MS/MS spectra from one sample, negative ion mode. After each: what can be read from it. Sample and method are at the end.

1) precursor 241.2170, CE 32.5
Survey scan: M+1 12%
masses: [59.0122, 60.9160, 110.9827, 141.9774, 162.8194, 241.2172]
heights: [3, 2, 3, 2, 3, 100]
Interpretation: Composition C15H29O2-; not identified further. Possibly formed in the source. tR 131 s.

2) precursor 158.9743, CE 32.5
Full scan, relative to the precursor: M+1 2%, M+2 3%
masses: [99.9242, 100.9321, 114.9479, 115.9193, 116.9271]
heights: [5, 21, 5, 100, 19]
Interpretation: Reads as inorganic or metal-containing ion. (p = 0.80). tR 133 s.

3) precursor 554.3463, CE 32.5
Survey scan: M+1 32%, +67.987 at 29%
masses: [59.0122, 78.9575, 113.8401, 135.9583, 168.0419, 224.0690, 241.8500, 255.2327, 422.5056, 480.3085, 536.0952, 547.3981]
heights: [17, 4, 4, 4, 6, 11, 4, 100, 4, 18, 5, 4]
ann: [null, null, null, null, "C4H11NO4P-", "C7H15NO5P-", null, "C16H31O2-", null, "C23H47NO7P- (C3H6O2 lost)", null, null]
Interpretation: Likely the lipid LPC 16:0 (C24H50NO7P, [M+CH3COO]-). (p = 0.74). tR 134 s.

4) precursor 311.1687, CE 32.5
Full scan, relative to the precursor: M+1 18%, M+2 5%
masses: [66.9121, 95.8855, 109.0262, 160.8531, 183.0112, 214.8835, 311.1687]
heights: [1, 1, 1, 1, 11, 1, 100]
ann: [null, null, null, null, "C8H7O3S- (C9H20 lost)", null, "C17H27O3S- precursor"]
Interpretation: Tentative composition C17H27O3S-. (p = 0.72). tR 136 s.
Candidates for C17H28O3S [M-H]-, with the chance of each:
- C11-LAS, CCCCCCC(CCCC)c1ccc(S(=O)(=O)O)cc1: 0.11
- 4-undecan-3-ylbenzenesulfonic acid, CCCCCCCCC(CC)c1ccc(S(=O)(=O)O)cc1: 0.05
- 4-undecylbenzenesulfonic acid, CCCCCCCCCCCc1ccc(S(=O)(=O)O)cc1: 0.04
- none of these: 0.80

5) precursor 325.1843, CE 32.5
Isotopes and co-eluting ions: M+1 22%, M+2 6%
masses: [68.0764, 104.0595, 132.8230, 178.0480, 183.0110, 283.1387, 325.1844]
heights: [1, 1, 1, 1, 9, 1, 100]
ann: [null, null, null, null, "C8H7O3S- (C10H22 lost)", null, "C18H29O3S- precursor"]
Interpretation: Tentative composition C18H29O3S-. (p = 0.62). tR 139 s.
Candidates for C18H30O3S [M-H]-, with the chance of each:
- Dodecylbenzenesulfonic acid, CCCCCCCCCCCCc1ccc(S(=O)(=O)O)cc1: 0.30
- 4-dodecan-3-ylbenzenesulfonic acid, CCCCCCCCCC(CC)c1ccc(S(=O)(=O)O)cc1: 0.04
- none of these: 0.66

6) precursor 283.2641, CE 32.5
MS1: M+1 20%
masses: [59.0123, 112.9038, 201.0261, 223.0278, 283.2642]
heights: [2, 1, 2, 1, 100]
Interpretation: Tentative composition C18H35O2-. tR 140 s.

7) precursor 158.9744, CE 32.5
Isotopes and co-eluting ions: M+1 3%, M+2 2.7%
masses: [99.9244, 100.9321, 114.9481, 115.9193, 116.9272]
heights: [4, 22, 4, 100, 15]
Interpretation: Reads as inorganic or metal-containing ion. (p = 0.80). tR 141 s.

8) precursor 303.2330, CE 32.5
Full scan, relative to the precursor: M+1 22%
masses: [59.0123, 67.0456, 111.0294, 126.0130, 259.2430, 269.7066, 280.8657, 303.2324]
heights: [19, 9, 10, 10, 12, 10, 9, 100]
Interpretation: Ion C20H31O2-, likely [M-H]- of C20H32O2; structure open. tR 144 s.

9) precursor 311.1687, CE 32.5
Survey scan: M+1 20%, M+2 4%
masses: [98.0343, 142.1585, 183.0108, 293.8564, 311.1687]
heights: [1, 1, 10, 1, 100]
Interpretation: Tentative composition C17H27O3S-. A better scan would help confirm this. tR 144 s.

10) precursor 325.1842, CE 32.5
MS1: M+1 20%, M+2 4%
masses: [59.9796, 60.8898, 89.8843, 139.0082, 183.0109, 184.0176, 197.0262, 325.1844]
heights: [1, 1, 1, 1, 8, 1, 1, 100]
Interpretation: Composition C18H29O3S-; not identified further. A better scan would help confirm this. tR 147 s.

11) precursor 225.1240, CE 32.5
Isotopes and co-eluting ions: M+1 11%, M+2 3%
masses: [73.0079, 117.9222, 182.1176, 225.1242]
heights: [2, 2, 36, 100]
ann: [null, null, "C10H16NO2- (HNCO lost)", "C11H17N2O3- precursor"]
Interpretation: Ion C11H17N2O3-, likely [M-H]- of C11H18N2O3; structure open. Likely class: Diazines. A better scan would help confirm this. (p = 0.91). tR 148 s.
Candidates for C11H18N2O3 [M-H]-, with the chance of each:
- pentobarbital, CCCC(C)C1(CC)C(=O)NC(=O)NC1=O: 0.24
- Amobarbital, CCC1(CCC(C)C)C(=O)N=C(O)NC1=O: 0.18
- 5-ethyl-5-pentan-3-yl-1,3-diazinane-2,4,6-trione, CCC(CC)C1(CC)C(=O)NC(=O)NC1=O: 0.05
- 5-ethyl-5-pentyl-1,3-diazinane-2,4,6-trione, CCCCCC1(CC)C(=O)NC(=O)NC1=O: 0.05
- 5-butyl-5-propyl-1,3-diazinane-2,4,6-trione, CCCCC1(CCC)C(=O)NC(=O)NC1=O: 0.03
- none of these: 0.45

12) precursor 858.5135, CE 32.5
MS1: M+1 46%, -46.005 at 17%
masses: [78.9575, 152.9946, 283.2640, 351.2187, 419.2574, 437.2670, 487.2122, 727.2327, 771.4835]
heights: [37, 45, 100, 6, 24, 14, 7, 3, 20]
ann: [null, null, "C18H35O2-", null, "C21H40O6P-", "C21H42O7P-", null, null, null]
Interpretation: Tentative composition C44H77NO13P-. (p = 0.83). tR 150 s.

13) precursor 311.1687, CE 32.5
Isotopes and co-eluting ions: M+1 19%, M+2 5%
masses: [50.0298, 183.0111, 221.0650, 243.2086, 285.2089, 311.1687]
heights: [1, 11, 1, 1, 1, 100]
ann: [null, "C8H7O3S- (C9H20 lost)", null, null, null, "C17H27O3S- precursor"]
Interpretation: Likely C11-LAS, CCCCCCC(CCCC)c1ccc(S(=O)(=O)O)cc1 or a close isomer (C17H28O3S, [M-H]-). Likely class: Benzene and substituted derivatives. (p = 0.76). tR 153 s.
Candidates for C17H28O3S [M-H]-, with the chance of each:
- C11-LAS, CCCCCCC(CCCC)c1ccc(S(=O)(=O)O)cc1: 0.23
- 4-undecan-3-ylbenzenesulfonic acid, CCCCCCCCC(CC)c1ccc(S(=O)(=O)O)cc1: 0.08
- 4-undecylbenzenesulfonic acid, CCCCCCCCCCCc1ccc(S(=O)(=O)O)cc1: 0.05
- none of these: 0.64

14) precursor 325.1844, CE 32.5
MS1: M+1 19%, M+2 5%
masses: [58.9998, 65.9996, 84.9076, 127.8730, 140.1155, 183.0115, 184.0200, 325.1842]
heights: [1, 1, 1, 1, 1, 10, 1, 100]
ann: [null, null, null, null, null, "C8H7O3S- (C10H22 lost)", "C8H8O3S-•", "C18H29O3S- precursor"]
Interpretation: Tentatively Dodecylbenzenesulfonic acid, CCCCCCCCCCCCc1ccc(S(=O)(=O)O)cc1 or a related isomer (C18H30O3S, [M-H]-). Likely class: Benzene and substituted derivatives. (p = 0.55). tR 156 s.
Candidates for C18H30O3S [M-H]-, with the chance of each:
- Dodecylbenzenesulfonic acid, CCCCCCCCCCCCc1ccc(S(=O)(=O)O)cc1: 0.55
- 4-dodecan-3-ylbenzenesulfonic acid, CCCCCCCCCC(CC)c1ccc(S(=O)(=O)O)cc1: 0.11
- none of these: 0.34

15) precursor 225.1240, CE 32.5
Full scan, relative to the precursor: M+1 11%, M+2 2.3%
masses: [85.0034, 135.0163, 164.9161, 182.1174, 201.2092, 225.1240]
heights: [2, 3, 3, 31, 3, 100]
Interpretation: Composition C11H17N2O3-; not identified further. A better scan would help confirm this. tR 156 s.

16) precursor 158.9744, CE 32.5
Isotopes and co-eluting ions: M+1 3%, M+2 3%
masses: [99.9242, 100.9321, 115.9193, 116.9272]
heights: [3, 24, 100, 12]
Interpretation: Reads as inorganic or metal-containing ion. (p = 0.80). tR 159 s.

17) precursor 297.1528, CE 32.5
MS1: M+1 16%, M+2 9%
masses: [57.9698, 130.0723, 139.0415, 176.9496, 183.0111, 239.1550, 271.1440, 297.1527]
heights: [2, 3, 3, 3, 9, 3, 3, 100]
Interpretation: Composition C16H25O3S-; not identified further. A better scan would help confirm this. tR 160 s.

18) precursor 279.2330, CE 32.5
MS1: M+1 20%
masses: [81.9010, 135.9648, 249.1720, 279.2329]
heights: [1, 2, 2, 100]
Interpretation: Tentative composition C18H31O2-. tR 161 s.

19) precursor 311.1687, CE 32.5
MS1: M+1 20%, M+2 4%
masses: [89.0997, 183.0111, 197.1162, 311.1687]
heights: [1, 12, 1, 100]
ann: [null, "C8H7O3S- (C9H20 lost)", null, "C17H27O3S- precursor"]
Interpretation: Likely C11-LAS, CCCCCCC(CCCC)c1ccc(S(=O)(=O)O)cc1 or a close isomer (C17H28O3S, [M-H]-). Likely class: Benzene and substituted derivatives. (p = 0.74). tR 162 s.
Candidates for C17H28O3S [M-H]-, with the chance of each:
- C11-LAS, CCCCCCC(CCCC)c1ccc(S(=O)(=O)O)cc1: 0.23
- 4-undecan-3-ylbenzenesulfonic acid, CCCCCCCCC(CC)c1ccc(S(=O)(=O)O)cc1: 0.11
- 4-undecylbenzenesulfonic acid, CCCCCCCCCCCc1ccc(S(=O)(=O)O)cc1: 0.05
- none of these: 0.61

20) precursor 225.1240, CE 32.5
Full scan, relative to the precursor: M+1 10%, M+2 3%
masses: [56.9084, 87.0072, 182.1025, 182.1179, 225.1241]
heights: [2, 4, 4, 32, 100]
ann: [null, null, null, "C10H16NO2- (HNCO lost)", "C11H17N2O3- precursor"]
Interpretation: Ion C11H17N2O3-, likely [M-H]- of C11H18N2O3; structure open. Likely class: Diazines. A better scan would help confirm this. (p = 0.92). tR 164 s.
Candidates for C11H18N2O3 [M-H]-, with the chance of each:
- pentobarbital, CCCC(C)C1(CC)C(=O)NC(=O)NC1=O: 0.24
- Amobarbital, CCC1(CCC(C)C)C(=O)N=C(O)NC1=O: 0.20
- 5-ethyl-5-pentan-3-yl-1,3-diazinane-2,4,6-trione, CCC(CC)C1(CC)C(=O)NC(=O)NC1=O: 0.04
- 5-ethyl-5-(2-methylbutyl)-1,3-diazinane-2,4,6-trione, CCC(C)CC1(CC)C(=O)NC(=O)NC1=O: 0.03
- none of these: 0.49

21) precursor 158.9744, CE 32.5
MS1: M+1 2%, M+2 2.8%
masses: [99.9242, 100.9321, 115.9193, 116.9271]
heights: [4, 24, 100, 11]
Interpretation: Reads as inorganic or metal-containing ion. (p = 0.80). tR 167 s.

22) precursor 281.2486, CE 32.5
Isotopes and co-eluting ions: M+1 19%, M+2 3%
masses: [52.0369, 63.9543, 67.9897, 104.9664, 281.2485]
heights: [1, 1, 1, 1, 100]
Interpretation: Tentative composition C18H33O2-. Possibly formed in the source. tR 168 s.

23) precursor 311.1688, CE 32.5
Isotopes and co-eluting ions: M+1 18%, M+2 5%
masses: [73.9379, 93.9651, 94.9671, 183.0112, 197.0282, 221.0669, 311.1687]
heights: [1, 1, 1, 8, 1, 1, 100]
ann: [null, null, null, "C8H7O3S- (C9H20 lost)", "C9H9O3S- (C8H18 lost)", null, "C17H27O3S- precursor"]
Interpretation: Likely C11-LAS, CCCCCCC(CCCC)c1ccc(S(=O)(=O)O)cc1 or a close isomer (C17H28O3S, [M-H]-). Likely class: Benzene and substituted derivatives. (p = 0.79). tR 170 s.
Candidates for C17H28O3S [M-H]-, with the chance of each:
- 4-undecan-3-ylbenzenesulfonic acid, CCCCCCCCC(CC)c1ccc(S(=O)(=O)O)cc1: 0.30
- C11-LAS, CCCCCCC(CCCC)c1ccc(S(=O)(=O)O)cc1: 0.15
- 4-undecan-6-ylbenzenesulfonic acid, CCCCCC(CCCCC)c1ccc(S(=O)(=O)O)cc1: 0.03
- none of these: 0.52

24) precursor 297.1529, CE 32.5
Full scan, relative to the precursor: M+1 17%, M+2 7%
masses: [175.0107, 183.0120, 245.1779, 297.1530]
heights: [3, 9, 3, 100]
ann: [null, "C8H7O3S- (C8H18 lost)", null, "C16H25O3S- precursor"]
Interpretation: Tentative composition C16H25O3S-. A better scan would help confirm this. (p = 0.73). tR 171 s.

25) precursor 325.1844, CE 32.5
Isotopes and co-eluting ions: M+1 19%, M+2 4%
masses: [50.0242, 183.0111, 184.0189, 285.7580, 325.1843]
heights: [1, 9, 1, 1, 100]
ann: [null, "C8H7O3S- (C10H22 lost)", "C8H8O3S-•", null, "C18H29O3S- precursor"]
Interpretation: Tentatively Dodecylbenzenesulfonic acid, CCCCCCCCCCCCc1ccc(S(=O)(=O)O)cc1 or a related isomer (C18H30O3S, [M-H]-). Likely class: Benzene and substituted derivatives. (p = 0.54). tR 172 s.
Candidates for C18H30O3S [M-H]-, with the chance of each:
- Dodecylbenzenesulfonic acid, CCCCCCCCCCCCc1ccc(S(=O)(=O)O)cc1: 0.54
- 4-dodecan-3-ylbenzenesulfonic acid, CCCCCCCCCC(CC)c1ccc(S(=O)(=O)O)cc1: 0.11
- none of these: 0.35

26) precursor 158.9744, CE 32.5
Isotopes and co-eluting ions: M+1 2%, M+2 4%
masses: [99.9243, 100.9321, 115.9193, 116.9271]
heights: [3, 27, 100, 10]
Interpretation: Reads as inorganic or metal-containing ion. (p = 0.80). tR 175 s.

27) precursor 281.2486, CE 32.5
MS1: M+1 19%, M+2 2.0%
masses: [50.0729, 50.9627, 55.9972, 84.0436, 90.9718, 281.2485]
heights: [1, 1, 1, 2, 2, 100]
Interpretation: Tentative composition C18H33O2-. Possibly formed in the source. tR 176 s.

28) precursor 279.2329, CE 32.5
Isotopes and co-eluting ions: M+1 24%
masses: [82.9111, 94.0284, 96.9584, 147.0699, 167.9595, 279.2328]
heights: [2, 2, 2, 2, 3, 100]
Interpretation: Tentative composition C18H31O2-. Possibly formed in the source. tR 178 s.

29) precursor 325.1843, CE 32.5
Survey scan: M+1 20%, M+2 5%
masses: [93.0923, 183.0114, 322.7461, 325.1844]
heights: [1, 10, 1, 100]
ann: [null, "C8H7O3S- (C10H22 lost)", null, "C18H29O3S- precursor"]
Interpretation: Ion C18H29O3S-, likely [M-H]- of C18H30O3S; structure open. Likely class: Benzene and substituted derivatives. (p = 0.86). tR 181 s.
Candidates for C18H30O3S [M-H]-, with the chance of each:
- Dodecylbenzenesulfonic acid, CCCCCCCCCCCCc1ccc(S(=O)(=O)O)cc1: 0.30
- 4-dodecan-3-ylbenzenesulfonic acid, CCCCCCCCCC(CC)c1ccc(S(=O)(=O)O)cc1: 0.09
- 2-dodecylbenzenesulfonic acid, CCCCCCCCCCCCc1ccccc1S(=O)(=O)O: 0.04
- none of these: 0.57

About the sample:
Organism: Homo sapiens
Mass spectrometer: Thermo Q Exactive Orbitrap
Material: whole blood
Method: reversed-phase C18, negative mode
Extract: methanol
Clinical group: maple syrup urine disease
Sample metadata: chromatography: Reversed phase; Phenomenex Kinetex C18 (30 x 2.1mm,1.7um); disease state: MSUD
Title: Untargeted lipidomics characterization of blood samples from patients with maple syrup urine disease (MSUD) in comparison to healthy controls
